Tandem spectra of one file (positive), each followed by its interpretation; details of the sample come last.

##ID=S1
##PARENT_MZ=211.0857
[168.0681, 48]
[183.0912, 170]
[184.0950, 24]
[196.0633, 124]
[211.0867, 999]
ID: Losses from the precursor: CO to 183.0912. Likely Pyocyanin, C[n+]1c2ccccc2nc2c([O-])cccc21 (C13H10N2O, [M+H]+). Class: Diazanaphthalenes. Estimated probability 0.88. Observed at 7.4 min.
Candidates for C13H10N2O [M+H]+, with the chance of each: Pyocyanin, C[n+]1c2ccccc2nc2c([O-])cccc21, p=0.88; something else, p=0.12

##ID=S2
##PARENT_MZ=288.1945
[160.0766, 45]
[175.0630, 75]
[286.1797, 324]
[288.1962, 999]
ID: Ion formula probably C18H26NO2+. Observed at 13.6 min.

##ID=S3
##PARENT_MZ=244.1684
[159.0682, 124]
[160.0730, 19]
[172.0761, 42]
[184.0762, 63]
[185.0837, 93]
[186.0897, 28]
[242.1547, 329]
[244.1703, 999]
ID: [M+H]+ of C16H21NO: HHQ, CCCCCCCc1cc(=O)c2ccccc2[nH]1. Observed at 13.5 min.

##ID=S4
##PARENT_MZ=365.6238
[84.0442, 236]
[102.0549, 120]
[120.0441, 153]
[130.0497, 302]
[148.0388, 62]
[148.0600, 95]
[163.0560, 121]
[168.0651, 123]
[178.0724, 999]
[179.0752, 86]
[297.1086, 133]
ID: Small ions: 130.0497 C5H8NO3+, 102.0549 C4H8NO2+, 84.0442 C4H6NO+. Possible markers: 84.0442 (glutamate or glutamine fragment). Observed at 7.4 min.

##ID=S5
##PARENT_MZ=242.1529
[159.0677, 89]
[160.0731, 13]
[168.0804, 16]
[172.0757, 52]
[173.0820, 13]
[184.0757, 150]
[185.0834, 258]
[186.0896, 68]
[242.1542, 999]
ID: Ranked ion formulas (unconfirmed): C16H20NO+ (75% of fragment height). If right, neutral C16H19NO, [M+H]+. If C16H20NO+: main product ions: 184.0757 C12H10NO+, 172.0757 C11H10NO+, 168.0804 C12H10N+. Observed at 13.4 min.

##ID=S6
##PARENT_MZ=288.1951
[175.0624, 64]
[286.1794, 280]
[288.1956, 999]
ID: Ion formula probably C18H26NO2+. Observed at 13.7 min.

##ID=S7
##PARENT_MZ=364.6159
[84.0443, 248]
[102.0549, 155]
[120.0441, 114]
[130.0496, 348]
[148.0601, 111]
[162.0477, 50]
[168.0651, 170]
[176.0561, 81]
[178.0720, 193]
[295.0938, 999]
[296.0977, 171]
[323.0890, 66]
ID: Small ions: 130.0496 C5H8NO3+, 102.0549 C4H8NO2+, 84.0443 C4H6NO+. Possible markers: 84.0443 (glutamate or glutamine fragment). Observed at 7.5 min.

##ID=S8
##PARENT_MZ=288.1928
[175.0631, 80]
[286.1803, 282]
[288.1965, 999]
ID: Ion formula probably C18H26NO2+. A better scan would help confirm this. Observed at 13.7 min.

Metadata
Organism: Pseudomonas aeruginosa
MS platform: maXis
Strain: PA14
Title: Pseudomonas aeruginosa pooled metabolite extracts
